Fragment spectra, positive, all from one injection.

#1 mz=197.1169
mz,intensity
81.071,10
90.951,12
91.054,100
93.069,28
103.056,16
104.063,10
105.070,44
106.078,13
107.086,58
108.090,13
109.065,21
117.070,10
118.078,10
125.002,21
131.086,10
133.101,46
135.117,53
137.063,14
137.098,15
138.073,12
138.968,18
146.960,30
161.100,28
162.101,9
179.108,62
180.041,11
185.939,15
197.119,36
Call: Tentatively Loliolide, CC1(C)CC(O)CC2(C)OC(=O)C=C12 (C11H16O3, [M+H]+). Confidence 0.58. Eluted at 7.5 min.
Peak assignments: 197.119 = C11H17O3+ precursor | 135.117 = C10H15+ loss of CH2O3 | 133.101 = C10H13+ loss of CH2O2 + H2O | 131.086 = C10H11+ loss of CH6O3 | 118.078 = C9H10+• | 117.070 = C9H9+ loss of C2H8O3 | 109.065 = C7H9O+ loss of C4H8O2 | 107.086 = C8H11+ loss of C3H6O3 | 106.078 = C8H10+• | 105.070 = C8H9+ loss of C3H8O3 | 104.063 = C8H8+• | 93.069 = C7H9+ | 91.054 = C7H7+ | 81.071 = C6H9+
Chance of each structure for C11H16O3 [M+H]+: 0.58 Loliolide, CC1(C)CC(O)CC2(C)OC(=O)C=C12 | 0.03 9-methyl-10,12-dioxatricyclo[7.2.1.01,6]dodecan-11-one, CC12CCC3CCCCC3(O1)C(=O)O2 | 0.39 something else

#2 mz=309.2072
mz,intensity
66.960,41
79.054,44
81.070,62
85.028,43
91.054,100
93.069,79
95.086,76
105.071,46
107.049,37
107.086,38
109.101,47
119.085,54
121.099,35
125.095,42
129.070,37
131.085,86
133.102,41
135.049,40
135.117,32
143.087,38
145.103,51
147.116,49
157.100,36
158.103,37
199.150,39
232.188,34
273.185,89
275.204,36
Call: Ion formula C18H29O4+; adduct and structure open. A better scan would help confirm this. Confidence 0.93. Eluted at 7.5 min.
Peak assignments: 273.185 = C18H25O2+ loss of 2 H2O | 135.117 = C10H15+ | 133.102 = C10H13+ | 131.085 = C10H11+ | 129.070 = C10H9+ | 119.085 = C9H11+ | 109.101 = C8H13+ | 107.086 = C8H11+ | 107.049 = C7H7O+ | 105.071 = C8H9+ | 95.086 = C7H11+ | 93.069 = C7H9+ | 91.054 = C7H7+ | 85.028 = C4H5O2+ | 81.070 = C6H9+ | 79.054 = C6H7+

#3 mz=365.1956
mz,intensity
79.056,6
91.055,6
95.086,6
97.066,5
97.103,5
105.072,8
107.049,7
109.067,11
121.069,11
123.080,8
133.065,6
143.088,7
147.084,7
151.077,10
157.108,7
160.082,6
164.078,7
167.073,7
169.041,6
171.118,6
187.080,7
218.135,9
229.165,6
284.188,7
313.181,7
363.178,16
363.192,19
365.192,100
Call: Fragments with one fitting formula: 123.080 C8H11O+, 107.049 C7H7O+, 95.086 C7H11+. Eluted at 7.5 min.

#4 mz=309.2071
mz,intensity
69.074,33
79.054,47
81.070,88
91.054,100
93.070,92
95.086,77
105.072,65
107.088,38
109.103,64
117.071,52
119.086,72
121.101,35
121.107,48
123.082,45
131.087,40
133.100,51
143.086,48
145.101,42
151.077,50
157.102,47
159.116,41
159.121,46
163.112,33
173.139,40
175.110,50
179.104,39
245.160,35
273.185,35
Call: Tentative formulas, best first: C18H29O4+ (53% of fragment height). Neutral losses: 2 H2O to 273.185. Fragments with one fitting formula: 163.112 C11H15O+, 159.116 C12H15+, 145.101 C11H13+, 121.101 C9H13+, 119.086 C9H11+, 95.086 C7H11+, 93.070 C7H9+, 91.054 C7H7+, 81.070 C6H9+, 79.054 C6H7+. Commonly read as 91.054 (benzyl or tropylium), though other structures fit. Eluted at 7.5 min.

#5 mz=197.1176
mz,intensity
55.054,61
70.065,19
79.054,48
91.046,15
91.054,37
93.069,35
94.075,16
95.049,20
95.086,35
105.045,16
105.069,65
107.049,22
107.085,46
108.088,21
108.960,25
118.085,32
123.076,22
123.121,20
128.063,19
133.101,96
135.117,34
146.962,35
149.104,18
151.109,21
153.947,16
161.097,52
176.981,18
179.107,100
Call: Neutral losses: H2O to 179.107, 2 H2O to 161.097, CH2O2 + H2O to 133.101. Fragments with one fitting formula: 135.117 C10H15+, 133.101 C10H13+, 107.085 C8H11+, 107.049 C7H7O+, 105.069 C8H9+, 95.086 C7H11+, 93.069 C7H9+, 91.054 C7H7+, 79.054 C6H7+, 55.054 C4H7+. Commonly read as 91.054 (benzyl or tropylium), though other structures fit. Eluted at 7.5 min.

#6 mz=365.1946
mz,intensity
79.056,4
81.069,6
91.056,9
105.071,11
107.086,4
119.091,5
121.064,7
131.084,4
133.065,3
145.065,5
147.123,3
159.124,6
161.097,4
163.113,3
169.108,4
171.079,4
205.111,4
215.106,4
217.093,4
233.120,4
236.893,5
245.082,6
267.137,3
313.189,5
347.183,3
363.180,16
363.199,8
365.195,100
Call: Ion formula C20H29O6+; adduct and structure open. A better scan would help confirm this. Eluted at 7.6 min.

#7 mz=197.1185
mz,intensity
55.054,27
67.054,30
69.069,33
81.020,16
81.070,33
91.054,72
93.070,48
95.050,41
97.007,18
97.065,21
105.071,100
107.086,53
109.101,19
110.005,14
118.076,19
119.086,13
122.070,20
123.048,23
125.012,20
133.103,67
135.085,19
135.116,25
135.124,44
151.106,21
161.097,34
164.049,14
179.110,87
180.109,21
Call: Neutral losses: 2 H2O to 161.097, CH2O2 + H2O to 133.103. Fragments with one fitting formula: 119.086 C9H11+, 109.101 C8H13+, 105.071 C8H9+, 97.065 C6H9O+, 93.070 C7H9+, 91.054 C7H7+, 81.070 C6H9+, 67.054 C5H7+, 55.054 C4H7+. Commonly read as 91.054 (benzyl or tropylium), though other structures fit. Eluted at 7.6 min.

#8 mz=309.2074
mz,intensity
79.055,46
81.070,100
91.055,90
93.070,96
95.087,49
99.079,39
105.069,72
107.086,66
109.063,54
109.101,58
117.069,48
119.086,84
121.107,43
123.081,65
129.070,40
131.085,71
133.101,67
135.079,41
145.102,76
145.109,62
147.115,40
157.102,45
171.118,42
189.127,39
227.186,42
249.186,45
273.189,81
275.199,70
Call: Tentative formulas, best first: C19H25N4+ (58% of fragment height); C18H29O4+ (58% of fragment height). Neutral losses: C2H4O2 to 249.186. Fragments with one fitting formula: 145.102 C11H13+, 133.101 C10H13+, 131.085 C10H11+, 123.081 C8H11O+, 119.086 C9H11+, 109.101 C8H13+, 107.086 C8H11+, 93.070 C7H9+, 91.055 C7H7+, 81.070 C6H9+, 79.055 C6H7+. Commonly read as 91.055 (benzyl or tropylium), though other structures fit. Eluted at 7.6 min.

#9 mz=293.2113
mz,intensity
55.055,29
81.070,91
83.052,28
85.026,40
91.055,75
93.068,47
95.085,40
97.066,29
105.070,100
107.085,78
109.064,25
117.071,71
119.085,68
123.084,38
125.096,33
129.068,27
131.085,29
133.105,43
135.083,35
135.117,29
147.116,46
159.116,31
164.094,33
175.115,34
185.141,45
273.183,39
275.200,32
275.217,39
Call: Ion formula C18H29O3+; adduct and structure open. Eluted at 7.6 min.

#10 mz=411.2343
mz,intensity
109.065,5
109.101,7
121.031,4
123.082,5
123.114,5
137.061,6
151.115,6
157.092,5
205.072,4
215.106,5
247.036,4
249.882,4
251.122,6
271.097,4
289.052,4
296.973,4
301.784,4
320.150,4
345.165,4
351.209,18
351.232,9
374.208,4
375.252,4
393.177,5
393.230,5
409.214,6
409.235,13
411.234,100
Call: Fragments with one fitting formula: 109.101 C8H13+, 109.065 C7H9O+. Eluted at 7.6 min.

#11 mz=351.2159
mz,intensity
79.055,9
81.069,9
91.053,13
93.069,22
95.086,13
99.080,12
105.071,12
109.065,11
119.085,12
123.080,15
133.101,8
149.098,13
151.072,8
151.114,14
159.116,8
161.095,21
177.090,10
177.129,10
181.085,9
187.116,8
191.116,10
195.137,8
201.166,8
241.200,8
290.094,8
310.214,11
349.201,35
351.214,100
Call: Fragments with one fitting formula: 133.101 C10H13+, 123.080 C8H11O+, 119.085 C9H11+, 109.065 C7H9O+, 81.069 C6H9+, 79.055 C6H7+. Eluted at 7.6 min.

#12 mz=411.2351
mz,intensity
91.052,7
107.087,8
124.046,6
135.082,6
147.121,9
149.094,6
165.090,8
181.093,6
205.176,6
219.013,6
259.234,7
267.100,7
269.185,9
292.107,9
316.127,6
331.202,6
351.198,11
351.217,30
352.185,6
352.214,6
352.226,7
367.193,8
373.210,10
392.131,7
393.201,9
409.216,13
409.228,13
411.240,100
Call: Not annotated. Eluted at 7.6 min.

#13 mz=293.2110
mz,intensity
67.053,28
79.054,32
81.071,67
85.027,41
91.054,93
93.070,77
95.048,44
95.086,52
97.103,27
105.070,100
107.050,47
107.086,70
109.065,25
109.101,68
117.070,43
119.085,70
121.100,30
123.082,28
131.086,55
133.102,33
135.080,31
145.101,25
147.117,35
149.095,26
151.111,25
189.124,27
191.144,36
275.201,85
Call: Ion C18H29O3+, likely [M+H]+ of C18H28O3; structure open. Confidence 0.74. Eluted at 7.6 min.
Peak assignments: 275.201 = C18H27O2+ loss of H2O | 147.117 = C11H15+ | 145.101 = C11H13+ | 131.086 = C10H11+ | 119.085 = C9H11+ | 117.070 = C9H9+ | 109.101 = C8H13+ | 109.065 = C7H9O+ | 107.086 = C8H11+ | 105.070 = C8H9+ | 95.086 = C7H11+ | 93.070 = C7H9+ | 91.054 = C7H7+ | 81.071 = C6H9+ | 79.054 = C6H7+ | 67.053 = C5H7+

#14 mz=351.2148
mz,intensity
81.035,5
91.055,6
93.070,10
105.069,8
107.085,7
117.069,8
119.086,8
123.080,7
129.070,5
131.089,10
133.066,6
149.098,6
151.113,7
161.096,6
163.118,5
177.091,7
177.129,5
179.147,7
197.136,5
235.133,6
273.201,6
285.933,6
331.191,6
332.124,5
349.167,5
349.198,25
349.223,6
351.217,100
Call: Ion formula C20H31O5+; adduct and structure open. A better scan would help confirm this. Eluted at 7.6 min.

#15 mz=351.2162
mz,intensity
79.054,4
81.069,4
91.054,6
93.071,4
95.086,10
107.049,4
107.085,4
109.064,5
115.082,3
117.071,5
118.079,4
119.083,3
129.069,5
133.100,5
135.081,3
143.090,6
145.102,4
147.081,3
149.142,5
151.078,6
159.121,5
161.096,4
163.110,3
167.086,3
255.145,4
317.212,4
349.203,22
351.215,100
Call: Fragments with one fitting formula: 167.086 C13H11+, 117.071 C9H9+, 107.049 C7H7O+, 91.054 C7H7+, 79.054 C6H7+. Commonly read as 91.054 (benzyl or tropylium), though other structures fit. Eluted at 7.6 min.

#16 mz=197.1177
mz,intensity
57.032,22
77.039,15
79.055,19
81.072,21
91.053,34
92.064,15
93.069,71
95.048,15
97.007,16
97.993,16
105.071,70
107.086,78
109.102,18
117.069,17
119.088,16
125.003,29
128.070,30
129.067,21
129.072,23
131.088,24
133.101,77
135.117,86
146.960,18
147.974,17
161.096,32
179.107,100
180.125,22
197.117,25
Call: Tentatively Loliolide, CC1(C)CC(O)CC2(C)OC(=O)C=C12 (C11H16O3, [M+H]+). Eluted at 7.6 min.

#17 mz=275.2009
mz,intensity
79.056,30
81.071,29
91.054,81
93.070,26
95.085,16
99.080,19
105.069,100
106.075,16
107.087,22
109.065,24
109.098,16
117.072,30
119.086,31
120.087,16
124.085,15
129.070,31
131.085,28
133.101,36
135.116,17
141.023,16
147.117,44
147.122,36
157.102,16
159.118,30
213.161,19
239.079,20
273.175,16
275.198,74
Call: Tentative formulas, best first: C18H27O2+ (52% of fragment height). If C18H27O2+: fragment formulas: 159.118 C12H15+, 157.102 C12H13+, 147.117 C11H15+, 135.116 C10H15+, 133.101 C10H13+, 131.085 C10H11+, 129.070 C10H9+, 119.086 C9H11+, 109.065 C7H9O+, 105.069 C8H9+, 99.080 C6H11O+, 95.085 C7H11+, 93.070 C7H9+, 91.054 C7H7+, 81.071 C6H9+. Eluted at 7.6 min.

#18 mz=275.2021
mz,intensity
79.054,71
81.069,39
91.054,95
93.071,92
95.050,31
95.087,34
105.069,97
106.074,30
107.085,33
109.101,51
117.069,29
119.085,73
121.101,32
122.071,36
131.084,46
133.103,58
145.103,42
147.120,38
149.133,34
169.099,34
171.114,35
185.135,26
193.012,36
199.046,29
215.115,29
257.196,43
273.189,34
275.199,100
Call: Fragments with one fitting formula: 121.101 C9H13+, 119.085 C9H11+, 109.101 C8H13+, 105.069 C8H9+, 95.050 C6H7O+, 79.054 C6H7+. Eluted at 7.6 min.

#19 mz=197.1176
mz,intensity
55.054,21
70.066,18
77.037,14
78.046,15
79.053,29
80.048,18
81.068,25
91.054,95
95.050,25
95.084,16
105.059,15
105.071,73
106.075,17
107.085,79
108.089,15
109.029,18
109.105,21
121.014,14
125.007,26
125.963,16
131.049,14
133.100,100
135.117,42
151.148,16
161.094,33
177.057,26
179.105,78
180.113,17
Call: Fragments with one fitting formula: 135.117 C10H15+, 109.029 C6H5O2+, 107.085 C8H11+, 95.050 C6H7O+, 91.054 C7H7+, 55.054 C4H7+. Commonly read as 91.054 (benzyl or tropylium), though other structures fit. Eluted at 7.6 min.

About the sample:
Source: Dictyotales
MS platform: UHPLC-ESI-MS qTof
Preparation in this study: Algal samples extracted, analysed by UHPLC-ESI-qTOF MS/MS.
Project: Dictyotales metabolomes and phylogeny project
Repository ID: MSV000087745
